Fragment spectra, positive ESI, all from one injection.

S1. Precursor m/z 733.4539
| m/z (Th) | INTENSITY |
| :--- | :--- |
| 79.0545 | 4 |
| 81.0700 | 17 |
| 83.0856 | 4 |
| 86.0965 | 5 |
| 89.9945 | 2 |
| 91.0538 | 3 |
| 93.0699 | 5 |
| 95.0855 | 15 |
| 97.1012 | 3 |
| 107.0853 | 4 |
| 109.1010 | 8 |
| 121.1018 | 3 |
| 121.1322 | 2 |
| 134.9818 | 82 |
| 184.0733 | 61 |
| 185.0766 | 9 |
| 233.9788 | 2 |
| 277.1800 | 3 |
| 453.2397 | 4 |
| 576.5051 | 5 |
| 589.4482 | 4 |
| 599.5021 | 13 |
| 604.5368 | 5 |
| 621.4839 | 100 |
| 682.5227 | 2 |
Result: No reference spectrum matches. Formula: undetermined. Low-mass fragments fit 109.1010 C8H13+, 95.0855 C7H11+, 93.0699 C7H9+, 81.0700 C6H9+. Elutes at 7.7 min.

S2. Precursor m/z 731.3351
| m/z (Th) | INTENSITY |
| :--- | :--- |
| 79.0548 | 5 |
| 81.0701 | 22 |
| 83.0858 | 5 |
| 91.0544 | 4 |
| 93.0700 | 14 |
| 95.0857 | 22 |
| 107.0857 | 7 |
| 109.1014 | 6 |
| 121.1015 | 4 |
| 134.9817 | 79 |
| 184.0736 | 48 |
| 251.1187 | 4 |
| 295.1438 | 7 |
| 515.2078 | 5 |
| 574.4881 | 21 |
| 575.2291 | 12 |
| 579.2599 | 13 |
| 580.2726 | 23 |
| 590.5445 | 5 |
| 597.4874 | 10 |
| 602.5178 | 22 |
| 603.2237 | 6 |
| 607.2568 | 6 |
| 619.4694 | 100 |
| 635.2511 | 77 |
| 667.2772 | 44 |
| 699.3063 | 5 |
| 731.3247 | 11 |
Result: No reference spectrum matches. Formula: undetermined. Low-mass fragments fit 109.1014 C8H13+, 107.0857 C8H11+, 95.0857 C7H11+, 93.0700 C7H9+, 81.0701 C6H9+. Elutes at 5.4 min.

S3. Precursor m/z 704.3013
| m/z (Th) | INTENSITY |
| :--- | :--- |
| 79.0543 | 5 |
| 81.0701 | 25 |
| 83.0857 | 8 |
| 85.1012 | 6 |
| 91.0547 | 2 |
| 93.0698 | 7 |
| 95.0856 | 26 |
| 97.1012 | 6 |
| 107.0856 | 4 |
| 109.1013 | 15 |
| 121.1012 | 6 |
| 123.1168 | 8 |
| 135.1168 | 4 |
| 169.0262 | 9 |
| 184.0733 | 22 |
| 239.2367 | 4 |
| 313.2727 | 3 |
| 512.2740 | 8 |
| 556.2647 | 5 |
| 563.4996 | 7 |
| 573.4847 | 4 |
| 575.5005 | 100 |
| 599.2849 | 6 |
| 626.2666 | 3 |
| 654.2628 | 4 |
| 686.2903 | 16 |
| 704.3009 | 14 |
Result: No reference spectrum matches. Formula: undetermined. Neutral losses: H2O to 686.2903. Low-mass fragments fit 123.1168 C9H15+, 121.1012 C9H13+, 109.1013 C8H13+, 97.1012 C7H13+, 95.0856 C7H11+, 93.0698 C7H9+, 83.0857 C6H11+, 81.0701 C6H9+. Elutes at 5.5 min.

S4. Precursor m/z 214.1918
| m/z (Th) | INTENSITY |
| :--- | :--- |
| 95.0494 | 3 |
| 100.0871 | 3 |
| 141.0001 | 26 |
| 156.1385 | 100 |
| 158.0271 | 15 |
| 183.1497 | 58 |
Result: Ion formula probably C11H24N3O+. Elutes at 2.9 min.

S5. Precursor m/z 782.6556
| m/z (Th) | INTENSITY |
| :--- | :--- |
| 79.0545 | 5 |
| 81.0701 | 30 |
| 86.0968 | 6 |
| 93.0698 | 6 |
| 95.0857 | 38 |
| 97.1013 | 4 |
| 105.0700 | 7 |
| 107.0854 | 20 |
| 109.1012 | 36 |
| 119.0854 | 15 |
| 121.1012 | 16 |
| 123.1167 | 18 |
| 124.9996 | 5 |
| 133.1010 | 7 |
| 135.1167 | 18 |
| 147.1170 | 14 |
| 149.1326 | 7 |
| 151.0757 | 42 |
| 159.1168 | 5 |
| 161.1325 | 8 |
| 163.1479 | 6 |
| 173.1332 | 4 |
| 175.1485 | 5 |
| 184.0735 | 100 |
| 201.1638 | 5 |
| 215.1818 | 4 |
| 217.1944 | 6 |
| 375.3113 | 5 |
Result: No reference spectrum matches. Formula: undetermined. Low-mass fragments fit 135.1167 C10H15+, 123.1167 C9H15+, 121.1012 C9H13+, 119.0854 C9H11+, 109.1012 C8H13+, 107.0854 C8H11+, 95.0857 C7H11+, 81.0701 C6H9+. Elutes at 7.3 min.

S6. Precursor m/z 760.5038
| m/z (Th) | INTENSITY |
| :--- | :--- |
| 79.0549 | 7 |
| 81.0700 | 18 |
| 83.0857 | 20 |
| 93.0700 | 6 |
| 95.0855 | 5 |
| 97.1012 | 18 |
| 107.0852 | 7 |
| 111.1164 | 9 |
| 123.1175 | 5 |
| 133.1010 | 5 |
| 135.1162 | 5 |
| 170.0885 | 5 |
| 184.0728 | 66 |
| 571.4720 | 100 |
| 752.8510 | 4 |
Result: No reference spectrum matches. Formula: undetermined. Low-mass fragments fit 111.1164 C8H15+, 107.0852 C8H11+, 97.1012 C7H13+, 95.0855 C7H11+, 93.0700 C7H9+, 83.0857 C6H11+, 81.0700 C6H9+, 79.0549 C6H7+. Elutes at 7.7 min.

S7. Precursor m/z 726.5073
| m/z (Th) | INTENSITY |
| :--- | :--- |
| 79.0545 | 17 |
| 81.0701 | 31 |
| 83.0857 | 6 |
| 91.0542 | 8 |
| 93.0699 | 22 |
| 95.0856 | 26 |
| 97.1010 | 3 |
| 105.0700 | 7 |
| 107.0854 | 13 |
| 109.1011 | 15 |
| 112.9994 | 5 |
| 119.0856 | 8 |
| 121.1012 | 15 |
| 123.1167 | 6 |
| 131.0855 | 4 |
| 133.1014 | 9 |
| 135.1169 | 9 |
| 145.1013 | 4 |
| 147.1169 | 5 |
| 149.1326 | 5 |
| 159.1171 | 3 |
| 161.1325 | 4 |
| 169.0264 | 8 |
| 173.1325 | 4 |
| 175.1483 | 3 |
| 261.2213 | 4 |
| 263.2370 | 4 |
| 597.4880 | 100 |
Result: Main product ions: 95.0856 C7H11+, 93.0699 C7H9+, 81.0701 C6H9+. [M+NH4]+ of C40H69O8P; a weak lead is CCC=CCC=CCC=CCCCCCCCC(=O)OC(COC(=O)CCCCCCCC=CCC=CCCCCC)COP(=O)(O)OC or something close to it. Class: Glycerophospholipids. Elutes at 5.1 min.
Candidates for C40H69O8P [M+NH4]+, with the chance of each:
- CCC=CCC=CCC=CCCCCCCCC(=O)OC(COC(=O)CCCCCCCC=CCC=CCCCCC)COP(=O)(O)OC, p=66%
- CCC=CCC=CCC=CCCCCCCCCCC(=O)OC(COC(=O)CCCCCCCC=CCC=CCCC)COP(=O)(O)OC, p=4%
- none of these, p=30%

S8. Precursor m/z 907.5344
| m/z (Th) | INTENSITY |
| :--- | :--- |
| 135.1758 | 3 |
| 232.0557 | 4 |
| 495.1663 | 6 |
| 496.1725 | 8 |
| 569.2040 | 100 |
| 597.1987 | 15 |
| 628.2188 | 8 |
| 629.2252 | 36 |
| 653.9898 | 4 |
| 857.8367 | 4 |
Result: [M+Na]+ of C55H72N4O6; a weak lead is Pheophytin-b, C=Cc1c(C)c2cc3nc(c4c5[nH]c(cc6nc(cc1[nH]2)C(C=O)=C6CC)c(C)c5C(=O)C4C(=O)OC)C(CCC(=O)OCC=C(C)CCCC(C)CCCC(C)CCCC(C)C)C3C or something close to it. Class: Tetrapyrroles and derivatives. Another ion of the same compound would help confirm this. Elutes at 7.1 min.

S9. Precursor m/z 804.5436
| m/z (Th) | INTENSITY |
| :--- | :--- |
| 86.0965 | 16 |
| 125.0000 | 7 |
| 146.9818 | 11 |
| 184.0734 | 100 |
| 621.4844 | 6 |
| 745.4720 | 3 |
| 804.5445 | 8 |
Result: Ion formula probably C44H78NNaO8P+. The selected precursor is its M+2 isotope peak. Elutes at 7.7 min.

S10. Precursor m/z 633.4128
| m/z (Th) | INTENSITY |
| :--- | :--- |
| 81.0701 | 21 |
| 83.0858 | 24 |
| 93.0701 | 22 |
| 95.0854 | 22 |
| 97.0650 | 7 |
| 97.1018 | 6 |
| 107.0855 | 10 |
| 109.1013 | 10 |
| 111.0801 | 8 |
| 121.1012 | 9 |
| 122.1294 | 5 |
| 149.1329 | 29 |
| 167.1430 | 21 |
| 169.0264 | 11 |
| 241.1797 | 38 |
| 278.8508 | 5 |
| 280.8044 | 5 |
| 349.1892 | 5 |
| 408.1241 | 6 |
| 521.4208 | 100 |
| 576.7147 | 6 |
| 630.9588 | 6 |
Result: Fragment formulas: 521.4208 C32H57O5+, 241.1797 C14H25O3+, 149.1329 C11H17+, 83.0858 C6H11+. A weak lead: PA 30:2;O, C33H61O9P, [M+H]+. Elutes at 6.1 min.

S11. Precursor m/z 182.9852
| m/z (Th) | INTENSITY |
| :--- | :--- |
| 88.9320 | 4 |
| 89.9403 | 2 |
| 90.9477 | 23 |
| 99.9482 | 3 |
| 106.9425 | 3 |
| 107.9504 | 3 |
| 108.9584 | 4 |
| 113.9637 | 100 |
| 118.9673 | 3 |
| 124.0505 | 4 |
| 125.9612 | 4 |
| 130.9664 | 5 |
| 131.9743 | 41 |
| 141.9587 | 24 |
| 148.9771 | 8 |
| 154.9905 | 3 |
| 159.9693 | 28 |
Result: Likely inorganic or metal-containing ion. Elutes at 5.3 min.

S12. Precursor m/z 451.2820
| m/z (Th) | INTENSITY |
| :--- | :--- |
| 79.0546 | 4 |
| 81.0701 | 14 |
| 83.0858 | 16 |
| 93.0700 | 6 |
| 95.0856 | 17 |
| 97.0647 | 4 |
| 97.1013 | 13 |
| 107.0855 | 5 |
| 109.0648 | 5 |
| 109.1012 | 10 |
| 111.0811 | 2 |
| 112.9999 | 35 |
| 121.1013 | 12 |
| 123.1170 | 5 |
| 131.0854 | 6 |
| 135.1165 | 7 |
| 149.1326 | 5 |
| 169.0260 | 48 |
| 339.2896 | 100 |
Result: Assigned ions: 339.2896 C21H39O3+, 169.0260 C4H10O5P+. [M+H]+ of C22H43O7P; a weak lead is CCCCCCCCC=CCCCCCCCC(=O)OCC(O)COP(=O)(O)OC or something close to it. Class: Glycerophospholipids. Elutes at 5.4 min.
Candidates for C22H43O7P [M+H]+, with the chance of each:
- CCCCCCCCC=CCCCCCCCC(=O)OCC(O)COP(=O)(O)OC, p=62%
- CCCCCCCCC=CCCCCCCCC(=O)OC(CO)COP(=O)(O)OC, p=8%
- none of these, p=30%

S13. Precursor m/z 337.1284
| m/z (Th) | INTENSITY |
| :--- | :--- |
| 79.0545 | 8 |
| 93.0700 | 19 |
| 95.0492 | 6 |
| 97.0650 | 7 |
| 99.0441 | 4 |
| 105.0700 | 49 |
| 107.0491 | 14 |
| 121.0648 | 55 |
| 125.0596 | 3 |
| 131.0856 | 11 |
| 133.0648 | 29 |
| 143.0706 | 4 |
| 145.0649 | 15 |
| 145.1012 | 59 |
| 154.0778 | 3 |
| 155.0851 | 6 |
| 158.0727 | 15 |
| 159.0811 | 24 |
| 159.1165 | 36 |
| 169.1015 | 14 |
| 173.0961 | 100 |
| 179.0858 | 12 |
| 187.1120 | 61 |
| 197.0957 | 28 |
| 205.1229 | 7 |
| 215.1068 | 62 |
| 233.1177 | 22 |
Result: Fragments: 215.1068 C14H15O2+, 187.1120 C13H15O+, 173.0961 C12H13O+. C17H21O7+; most likely C17H20O7 as [M+H]+. No structure assigned. Elutes at 2.9 min.

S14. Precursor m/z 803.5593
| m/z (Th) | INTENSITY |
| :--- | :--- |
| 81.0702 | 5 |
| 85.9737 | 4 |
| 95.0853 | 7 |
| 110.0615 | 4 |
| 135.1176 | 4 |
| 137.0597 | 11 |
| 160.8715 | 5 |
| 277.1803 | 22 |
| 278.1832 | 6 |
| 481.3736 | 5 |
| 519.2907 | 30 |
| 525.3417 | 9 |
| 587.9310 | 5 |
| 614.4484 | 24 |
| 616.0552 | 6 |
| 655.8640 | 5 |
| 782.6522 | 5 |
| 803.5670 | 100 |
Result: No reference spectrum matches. Formula: undetermined. Low-mass fragments fit 135.1176 C10H15+, 95.0853 C7H11+, 81.0702 C6H9+. Elutes at 7.2 min.

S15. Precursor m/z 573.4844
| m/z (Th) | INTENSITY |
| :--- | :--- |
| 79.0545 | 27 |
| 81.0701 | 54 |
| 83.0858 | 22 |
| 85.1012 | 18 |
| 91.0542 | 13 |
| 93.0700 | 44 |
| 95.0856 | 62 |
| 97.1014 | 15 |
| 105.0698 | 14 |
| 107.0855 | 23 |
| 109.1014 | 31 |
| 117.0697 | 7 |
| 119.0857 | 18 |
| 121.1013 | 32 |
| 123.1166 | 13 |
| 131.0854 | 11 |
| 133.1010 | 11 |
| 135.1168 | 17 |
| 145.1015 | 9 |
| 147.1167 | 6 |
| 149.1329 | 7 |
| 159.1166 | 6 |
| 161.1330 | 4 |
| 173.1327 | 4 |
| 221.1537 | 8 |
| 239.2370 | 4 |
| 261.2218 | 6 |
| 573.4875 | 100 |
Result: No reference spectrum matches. Formula: undetermined. Low-mass fragments fit 121.1013 C9H13+, 109.1014 C8H13+, 107.0855 C8H11+, 95.0856 C7H11+, 93.0700 C7H9+, 83.0858 C6H11+, 81.0701 C6H9+, 79.0545 C6H7+. Elutes at 5.2 min.

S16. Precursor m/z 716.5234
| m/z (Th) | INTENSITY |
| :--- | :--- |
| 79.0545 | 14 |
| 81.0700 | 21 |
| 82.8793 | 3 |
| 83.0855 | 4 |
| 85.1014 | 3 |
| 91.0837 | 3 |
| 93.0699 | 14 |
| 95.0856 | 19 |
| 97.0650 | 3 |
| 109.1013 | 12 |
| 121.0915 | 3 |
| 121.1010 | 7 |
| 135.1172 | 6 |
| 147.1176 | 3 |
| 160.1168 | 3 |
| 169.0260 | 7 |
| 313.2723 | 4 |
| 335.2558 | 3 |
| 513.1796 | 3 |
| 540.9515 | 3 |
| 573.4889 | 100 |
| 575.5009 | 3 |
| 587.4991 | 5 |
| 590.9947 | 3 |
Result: Peaks explained: 573.4889 C37H65O4+, 95.0856 C7H11+, 81.0700 C6H9+, 79.0545 C6H7+. C39H75NO8P+; most likely C39H71O8P as [M+NH4]+. No structure assigned. Class: Glycerophospholipids. Elutes at 5.8 min.
Candidates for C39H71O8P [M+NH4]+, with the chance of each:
- CCC=CCC=CCC=CCCCCCCCC(=O)OC(COC(=O)CCCCCCCCCCCCCCC)COP(=O)(O)OCC, p=30%
- CCC=CCC=CCC=CCCCCCCCCCC(=O)OC(COC(=O)CCCCCCCCCCCCC)COP(=O)(O)OCC, p=5%
- CCC=CCC=CCC=CCCCCCCCC(=O)OCC(COP(=O)(O)OCC)OC(=O)CCCCCCCCCCCCCCC (in silico), p=4%
- none of these, p=61%

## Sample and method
Source: Cucumis melo (melon)
MS platform: Q Exactive
Sample metadata: treatment: untreated control; time: 5 days; material: leaves
Dataset: bacterized leaves
MassIVE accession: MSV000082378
